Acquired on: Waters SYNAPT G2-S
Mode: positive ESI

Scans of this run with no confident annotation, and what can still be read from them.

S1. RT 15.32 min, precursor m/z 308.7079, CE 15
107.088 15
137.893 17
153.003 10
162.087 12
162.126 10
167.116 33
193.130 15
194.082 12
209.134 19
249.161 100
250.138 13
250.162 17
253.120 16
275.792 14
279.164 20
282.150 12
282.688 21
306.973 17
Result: Unassigned. The spectrum may be mixed.

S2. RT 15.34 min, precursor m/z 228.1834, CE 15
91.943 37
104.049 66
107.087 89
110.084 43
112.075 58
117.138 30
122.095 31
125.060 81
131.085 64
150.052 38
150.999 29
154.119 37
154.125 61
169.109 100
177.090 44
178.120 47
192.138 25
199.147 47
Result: Losses from the precursor: C3H9N to 169.109. By mass alone: 117.138 C6H17N2+. The spectrum may be mixed.

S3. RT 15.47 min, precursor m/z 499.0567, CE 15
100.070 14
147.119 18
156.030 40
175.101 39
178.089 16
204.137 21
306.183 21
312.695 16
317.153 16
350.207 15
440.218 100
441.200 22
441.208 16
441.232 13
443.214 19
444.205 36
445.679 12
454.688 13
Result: Not annotated.

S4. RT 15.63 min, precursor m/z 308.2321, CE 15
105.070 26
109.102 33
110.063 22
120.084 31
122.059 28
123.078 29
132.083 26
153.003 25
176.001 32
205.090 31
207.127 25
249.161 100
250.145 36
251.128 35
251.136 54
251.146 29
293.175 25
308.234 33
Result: Losses from the precursor: C3H9N to 249.161. By mass alone: 109.102 C8H13+. The spectrum may be mixed.

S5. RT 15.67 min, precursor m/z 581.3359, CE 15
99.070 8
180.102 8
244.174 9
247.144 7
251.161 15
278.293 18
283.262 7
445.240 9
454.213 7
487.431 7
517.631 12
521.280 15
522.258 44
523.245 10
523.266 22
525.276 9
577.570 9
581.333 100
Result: Losses from the precursor: C4H8 to 525.276, C3H9N to 522.258.

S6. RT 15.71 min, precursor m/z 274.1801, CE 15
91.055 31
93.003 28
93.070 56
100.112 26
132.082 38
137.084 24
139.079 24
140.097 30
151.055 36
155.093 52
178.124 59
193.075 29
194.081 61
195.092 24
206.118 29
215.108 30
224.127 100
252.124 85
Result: Losses from the precursor: C3H9N to 215.108, C5H8 to 206.118. By mass alone: 100.112 C6H14N+, 93.070 C7H9+.

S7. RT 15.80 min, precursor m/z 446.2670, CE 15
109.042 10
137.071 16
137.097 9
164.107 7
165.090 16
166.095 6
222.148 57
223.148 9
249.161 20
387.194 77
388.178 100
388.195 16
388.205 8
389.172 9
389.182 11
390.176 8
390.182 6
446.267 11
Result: Losses from the precursor: C3H9N to 387.194.

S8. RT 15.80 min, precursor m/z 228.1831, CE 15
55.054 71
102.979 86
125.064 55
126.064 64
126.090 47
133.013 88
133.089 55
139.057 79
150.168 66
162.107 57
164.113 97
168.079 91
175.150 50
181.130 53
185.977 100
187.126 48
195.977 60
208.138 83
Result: Unassigned. The spectrum may be mixed.

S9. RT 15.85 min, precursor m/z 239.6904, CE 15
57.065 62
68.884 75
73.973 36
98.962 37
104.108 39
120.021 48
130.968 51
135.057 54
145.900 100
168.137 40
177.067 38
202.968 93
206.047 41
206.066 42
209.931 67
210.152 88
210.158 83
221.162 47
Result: No confident match or formula.

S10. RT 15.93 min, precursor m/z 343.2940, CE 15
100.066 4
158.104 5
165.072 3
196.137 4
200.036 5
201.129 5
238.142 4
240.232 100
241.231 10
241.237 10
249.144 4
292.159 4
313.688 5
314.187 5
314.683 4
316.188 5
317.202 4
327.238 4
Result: Tentative composition C19H39N2O3+. Confidence 0.90. The spectrum may be mixed.

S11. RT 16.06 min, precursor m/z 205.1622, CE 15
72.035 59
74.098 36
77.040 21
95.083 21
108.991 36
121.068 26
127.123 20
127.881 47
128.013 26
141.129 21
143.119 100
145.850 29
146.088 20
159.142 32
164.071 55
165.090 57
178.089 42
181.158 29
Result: Losses from the precursor: C3H9N to 146.088.

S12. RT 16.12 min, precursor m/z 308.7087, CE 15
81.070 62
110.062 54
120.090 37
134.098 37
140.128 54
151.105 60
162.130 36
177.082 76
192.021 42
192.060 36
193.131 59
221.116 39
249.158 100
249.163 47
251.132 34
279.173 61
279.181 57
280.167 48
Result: By mass alone: 81.070 C6H9+. The spectrum may be mixed.

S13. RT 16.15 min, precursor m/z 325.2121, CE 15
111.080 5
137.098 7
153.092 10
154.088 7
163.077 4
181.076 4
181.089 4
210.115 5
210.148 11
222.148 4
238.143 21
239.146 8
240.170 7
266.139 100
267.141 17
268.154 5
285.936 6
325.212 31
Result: Losses from the precursor: C3H9N to 266.139. Ranked ion formulas (unconfirmed): C17H29N2O4+ (58% of fragment height).

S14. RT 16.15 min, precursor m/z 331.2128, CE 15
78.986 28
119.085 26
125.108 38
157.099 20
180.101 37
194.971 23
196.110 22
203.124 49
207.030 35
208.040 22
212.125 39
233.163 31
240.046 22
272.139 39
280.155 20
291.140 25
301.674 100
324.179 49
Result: Losses from the precursor: C3H9N to 272.139. By mass alone: 125.108 C7H13N2+.

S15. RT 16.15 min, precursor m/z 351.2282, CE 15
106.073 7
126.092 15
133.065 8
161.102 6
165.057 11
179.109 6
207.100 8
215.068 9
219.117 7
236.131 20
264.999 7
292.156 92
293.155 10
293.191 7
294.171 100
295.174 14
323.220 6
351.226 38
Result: Losses from the precursor: C3H9N to 292.156. By mass alone: 126.092 C7H12NO+. Ranked ion formulas (unconfirmed): C19H31N2O4+ (74% of fragment height).
